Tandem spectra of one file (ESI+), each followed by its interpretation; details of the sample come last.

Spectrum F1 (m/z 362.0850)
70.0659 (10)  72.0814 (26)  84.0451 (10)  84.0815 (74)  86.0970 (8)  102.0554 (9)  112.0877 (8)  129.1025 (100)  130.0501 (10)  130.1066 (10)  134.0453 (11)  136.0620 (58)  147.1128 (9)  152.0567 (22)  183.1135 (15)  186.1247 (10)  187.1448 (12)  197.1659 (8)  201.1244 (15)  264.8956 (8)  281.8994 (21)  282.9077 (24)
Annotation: Small ions: 147.1128 C6H15N2O2+, 136.0620 C5H6N5+, 130.0501 C5H8NO3+, 129.1025 C6H13N2O+, 102.0554 C4H8NO2+, 86.0970 C5H12N+, 84.0815 C5H10N+, 84.0451 C4H6NO+, 72.0814 C4H10N+, 70.0659 C4H8N+. No formula scored well. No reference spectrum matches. Retention time: 21 s.

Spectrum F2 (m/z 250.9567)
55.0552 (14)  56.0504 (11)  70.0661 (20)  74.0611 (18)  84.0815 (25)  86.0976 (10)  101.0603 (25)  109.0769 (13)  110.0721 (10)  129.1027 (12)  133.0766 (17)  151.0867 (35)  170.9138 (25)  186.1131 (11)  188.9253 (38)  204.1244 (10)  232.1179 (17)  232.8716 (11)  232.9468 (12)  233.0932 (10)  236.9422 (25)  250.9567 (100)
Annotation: Precursor loses H2O to 232.9468. No formula scored well. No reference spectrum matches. Retention time: 21 s.

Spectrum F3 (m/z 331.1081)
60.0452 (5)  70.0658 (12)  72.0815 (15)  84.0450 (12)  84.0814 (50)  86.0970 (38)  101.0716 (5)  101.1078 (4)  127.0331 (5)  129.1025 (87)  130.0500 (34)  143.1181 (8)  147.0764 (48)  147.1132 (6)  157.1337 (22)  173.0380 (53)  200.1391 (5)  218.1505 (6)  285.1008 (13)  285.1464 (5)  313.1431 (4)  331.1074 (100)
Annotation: Small ions: 157.1337 C8H17N2O+, 147.1132 C6H15N2O2+, 147.0764 C5H11N2O3+, 143.1181 C7H15N2O+, 130.0500 C5H8NO3+, 129.1025 C6H13N2O+, 101.1078 C5H13N2+, 101.0716 C4H9N2O+, 86.0970 C5H12N+, 84.0814 C5H10N+, 84.0450 C4H6NO+, 72.0815 C4H10N+, 70.0658 C4H8N+, 60.0452 C2H6NO+. Candidate ion formulas, none certain: C12H19N4O5S+, score 0.14. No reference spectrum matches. Retention time: 26 s.

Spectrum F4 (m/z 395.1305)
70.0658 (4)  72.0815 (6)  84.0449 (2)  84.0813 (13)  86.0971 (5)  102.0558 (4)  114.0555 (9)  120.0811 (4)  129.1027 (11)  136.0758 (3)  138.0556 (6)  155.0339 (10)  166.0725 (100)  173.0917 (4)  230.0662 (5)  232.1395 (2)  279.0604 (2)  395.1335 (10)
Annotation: Small ions: 138.0556 C7H8NO2+, 129.1027 C6H13N2O+, 114.0555 C5H8NO2+, 86.0971 C5H12N+, 84.0813 C5H10N+, 72.0815 C4H10N+. Candidate ion formulas, none certain: C15H27N2O6S2+, score 0.14. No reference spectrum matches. Retention time: 26 s.

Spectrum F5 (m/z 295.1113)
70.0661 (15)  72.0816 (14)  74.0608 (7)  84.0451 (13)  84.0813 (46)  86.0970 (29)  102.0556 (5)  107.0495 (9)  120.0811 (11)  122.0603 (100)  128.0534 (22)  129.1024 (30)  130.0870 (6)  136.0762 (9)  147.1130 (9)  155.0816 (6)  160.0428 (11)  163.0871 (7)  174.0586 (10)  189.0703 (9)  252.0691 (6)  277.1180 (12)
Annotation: Candidate ion formulas, none certain: C14H19N2O3S+, score 0.64. If right, neutral C14H18N2O3S, [M+H]+. If C14H19N2O3S+: peaks explained: 252.0691 C12H14NO3S+, 189.0703 C7H13N2O2S+, 174.0586 C7H12NO2S+, 163.0871 C9H11N2O+, 160.0428 C6H10NO2S+, 155.0816 C7H11N2O2+, 147.1130 C6H15N2O2+, 136.0762 C8H10NO+, 130.0870 C6H12NO2+, 129.1024 C6H13N2O+, 128.0534 C6H10NS+, 122.0603 C7H8NO+, 120.0811 C8H10N+, 107.0495 C7H7O+, 102.0556 C4H8NO2+, 86.0970 C5H12N+, 84.0813 C5H10N+, 84.0451 C4H6NO+, 74.0608 C3H8NO+, 72.0816 C4H10N+, 70.0661 C4H8N+. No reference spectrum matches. Retention time: 27 s.

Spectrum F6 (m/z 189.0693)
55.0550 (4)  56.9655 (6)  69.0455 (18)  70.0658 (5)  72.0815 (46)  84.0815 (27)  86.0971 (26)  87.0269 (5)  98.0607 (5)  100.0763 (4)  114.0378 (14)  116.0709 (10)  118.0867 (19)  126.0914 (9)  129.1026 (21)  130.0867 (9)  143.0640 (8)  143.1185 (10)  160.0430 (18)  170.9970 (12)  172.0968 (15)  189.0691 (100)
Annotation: Best ion formula, uncertain: C7H13N2O2S+. This spectrum alone may not be enough to confirm it. Estimated probability 0.84. Retention time: 27 s.
Annotated peaks: 55.0550 C4H7+; 69.0455 C3H5N2+; 70.0658 C4H8N+; 72.0815 C4H10N+; 84.0815 C5H10N+; 86.0971 C5H12N+; 87.0269 C4H7S+; 98.0607 C5H8NO+; 100.0763 C5H10NO+; 114.0378 C5H8NS+; 116.0709 C5H10NO2+; 118.0867 C5H12NO2+; 126.0914 C7H12NO+; 129.1026 C6H13N2O+; 130.0867 C6H12NO2+; 143.0640 C6H11N2S+; 160.0430 C6H10NO2S+; 189.0691 C7H13N2O2S+ precursor

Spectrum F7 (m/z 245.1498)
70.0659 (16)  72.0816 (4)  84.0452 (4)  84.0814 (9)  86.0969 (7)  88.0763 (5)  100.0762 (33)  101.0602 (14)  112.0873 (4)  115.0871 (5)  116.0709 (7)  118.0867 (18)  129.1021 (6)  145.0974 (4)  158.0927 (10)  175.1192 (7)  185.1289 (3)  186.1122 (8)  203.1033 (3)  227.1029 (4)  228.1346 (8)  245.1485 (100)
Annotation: Small ions: 145.0974 C6H13N2O2+, 118.0867 C5H12NO2+, 116.0709 C5H10NO2+, 115.0871 C5H11N2O+, 112.0873 C5H10N3+, 101.0602 C5H9O2+, 100.0762 C5H10NO+, 88.0763 C4H10NO+, 86.0969 C5H12N+, 84.0814 C5H10N+, 84.0452 C4H6NO+, 72.0816 C4H10N+, 70.0659 C4H8N+. Candidate ion formulas, none certain: C11H21N2O4+, score 0.35. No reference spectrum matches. Retention time: 28 s.

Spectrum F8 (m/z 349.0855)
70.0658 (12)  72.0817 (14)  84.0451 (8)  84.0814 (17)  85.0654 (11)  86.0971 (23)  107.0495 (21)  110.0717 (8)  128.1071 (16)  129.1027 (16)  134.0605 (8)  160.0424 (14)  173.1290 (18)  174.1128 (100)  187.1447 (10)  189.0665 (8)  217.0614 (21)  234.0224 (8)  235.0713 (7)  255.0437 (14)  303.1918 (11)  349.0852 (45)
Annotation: Best ion formula, uncertain: C16H17N2O5S+. This scan alone may not settle the call. Retention time: 29 s.

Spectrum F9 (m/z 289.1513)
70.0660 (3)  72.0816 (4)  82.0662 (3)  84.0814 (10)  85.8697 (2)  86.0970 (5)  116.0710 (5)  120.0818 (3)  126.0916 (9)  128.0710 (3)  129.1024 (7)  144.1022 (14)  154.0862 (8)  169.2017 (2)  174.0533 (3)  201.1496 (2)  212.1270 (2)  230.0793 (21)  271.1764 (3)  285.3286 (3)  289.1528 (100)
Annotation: Precursor loses C3H9N to 230.0793. Small ions: 144.1022 C7H14NO2+, 129.1024 C6H13N2O+, 128.0710 C6H10NO2+, 126.0916 C7H12NO+, 120.0818 C8H10N+, 116.0710 C5H10NO2+, 86.0970 C5H12N+, 84.0814 C5H10N+, 72.0816 C4H10N+, 70.0660 C4H8N+. No formula scored well. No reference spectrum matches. Retention time: 35 s.

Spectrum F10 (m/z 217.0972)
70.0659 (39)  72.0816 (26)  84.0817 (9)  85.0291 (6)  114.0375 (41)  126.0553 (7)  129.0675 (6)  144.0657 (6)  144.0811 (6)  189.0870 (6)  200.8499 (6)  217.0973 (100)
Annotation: Best ion formula, uncertain: C12H13N2O2+. May be an in-source fragment. Retention time: 39 s.

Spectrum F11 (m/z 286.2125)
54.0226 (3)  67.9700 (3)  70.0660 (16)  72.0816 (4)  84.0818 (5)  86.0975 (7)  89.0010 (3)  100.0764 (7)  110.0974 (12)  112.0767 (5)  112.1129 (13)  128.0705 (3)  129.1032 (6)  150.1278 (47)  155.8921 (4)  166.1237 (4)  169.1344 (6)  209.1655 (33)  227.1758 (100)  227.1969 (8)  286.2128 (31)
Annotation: Best ion formula, uncertain: C14H28N3O3+. Estimated probability 0.80. Retention time: 46 s.
Annotated peaks: 70.0660 C4H8N+; 72.0816 C4H10N+; 84.0818 C5H10N+; 86.0975 C5H12N+; 100.0764 C5H10NO+; 110.0974 C7H12N+; 112.0767 C6H10NO+; 112.1129 C7H14N+; 129.1032 C6H13N2O+; 150.1278 C10H16N+; 169.1344 C9H17N2O+; 209.1655 C12H21N2O+; 227.1758 C12H23N2O2+; 286.2128 C14H28N3O3+ precursor

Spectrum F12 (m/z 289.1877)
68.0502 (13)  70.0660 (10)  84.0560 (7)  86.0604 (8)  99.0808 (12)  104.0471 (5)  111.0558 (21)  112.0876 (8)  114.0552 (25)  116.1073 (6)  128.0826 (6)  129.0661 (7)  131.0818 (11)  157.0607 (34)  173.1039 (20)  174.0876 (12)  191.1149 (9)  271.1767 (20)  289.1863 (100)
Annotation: Precursor loses H2O to 271.1767. Small ions: 174.0876 C6H12N3O3+, 173.1039 C6H13N4O2+, 157.0607 C6H9N2O3+, 131.0818 C5H11N2O2+, 129.0661 C5H9N2O2+, 116.1073 C6H14NO+, 114.0552 C5H8NO2+, 111.0558 C5H7N2O+, 99.0808 C6H11O+, 86.0604 C4H8NO+, 84.0560 C3H6N3+, 70.0660 C4H8N+, 68.0502 C4H6N+. No formula scored well. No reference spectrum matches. Retention time: 74 s.

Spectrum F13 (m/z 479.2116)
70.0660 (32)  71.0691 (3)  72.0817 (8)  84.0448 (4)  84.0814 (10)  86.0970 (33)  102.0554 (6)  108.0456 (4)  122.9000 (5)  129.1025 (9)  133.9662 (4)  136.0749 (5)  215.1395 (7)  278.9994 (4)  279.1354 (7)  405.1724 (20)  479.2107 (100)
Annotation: Best ion formula, uncertain: C20H32N4NaO8+. This ion alone may not settle the call. Estimated probability 0.60. Retention time: 133 s.
Annotated peaks: 70.0660 C4H8N+; 72.0817 C4H10N+; 84.0448 C4H6NO+; 84.0814 C5H10N+; 86.0970 C5H12N+; 102.0554 C4H8NO2+; 108.0456 C6H6NO+; 129.1025 C6H13N2O+; 136.0749 C6H8N4+•; 215.1395 C10H19N2O3+; 278.9994 C9H6NNaO8+•; 479.2107 C20H32N4NaO8+ precursor

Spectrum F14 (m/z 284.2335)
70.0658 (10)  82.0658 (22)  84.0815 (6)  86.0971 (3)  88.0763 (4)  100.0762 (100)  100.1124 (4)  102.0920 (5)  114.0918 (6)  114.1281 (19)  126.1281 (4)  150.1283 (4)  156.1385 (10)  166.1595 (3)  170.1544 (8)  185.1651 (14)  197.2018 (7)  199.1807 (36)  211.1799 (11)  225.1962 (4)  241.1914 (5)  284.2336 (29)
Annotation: Small ions: 170.1544 C10H20NO+, 156.1385 C9H18NO+, 114.1281 C7H16N+, 114.0918 C6H12NO+, 100.0762 C5H10NO+, 84.0815 C5H10N+, 82.0658 C5H8N+, 70.0658 C4H8N+. Candidate ion formulas, none certain: C15H30N3O2+, score 0.49. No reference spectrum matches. Retention time: 141 s.

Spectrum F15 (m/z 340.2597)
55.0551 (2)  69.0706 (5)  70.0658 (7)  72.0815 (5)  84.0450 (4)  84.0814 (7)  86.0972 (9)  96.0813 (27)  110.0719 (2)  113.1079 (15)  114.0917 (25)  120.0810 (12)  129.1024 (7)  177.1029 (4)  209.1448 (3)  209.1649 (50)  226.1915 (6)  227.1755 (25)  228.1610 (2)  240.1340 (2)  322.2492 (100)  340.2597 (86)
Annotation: Likely O=C1CCCCCNC(=O)CCCCCNC(=O)CCCCCN1 (C18H33N3O3, [M+H]+). Estimated probability 0.74. Retention time: 141 s.
Annotated peaks: 69.0706 C5H9+; 70.0658 C4H8N+; 72.0815 C4H10N+; 84.0814 C5H10N+; 86.0972 C5H12N+; 96.0813 C6H10N+; 113.1079 C6H13N2+; 114.0917 C6H12NO+; 120.0810 C8H10N+; 129.1024 C6H13N2O+; 177.1029 C10H13N2O+; 209.1649 C12H21N2O+; 226.1915 C12H24N3O+; 227.1755 C12H23N2O2+; 322.2492 C18H32N3O2+; 340.2597 C18H34N3O3+ precursor
Chance of each structure for C18H33N3O3 [M+H]+: O=C1CCCCCNC(=O)CCCCCNC(=O)CCCCCN1 0.74; not listed 0.26

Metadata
Species: Homo sapiens
Mass spectrometer: Q Exactive
Study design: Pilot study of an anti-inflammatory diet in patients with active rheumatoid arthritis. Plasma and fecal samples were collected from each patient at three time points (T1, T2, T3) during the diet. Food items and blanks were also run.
Sample: extract: methanol-water (1:1); time: visit T1; treatment: anti-inflammatory diet; clinical group: rheumatoid arthritis; method: C18 reverse phase, ESI positive, Q Exactive; material: feces
Study: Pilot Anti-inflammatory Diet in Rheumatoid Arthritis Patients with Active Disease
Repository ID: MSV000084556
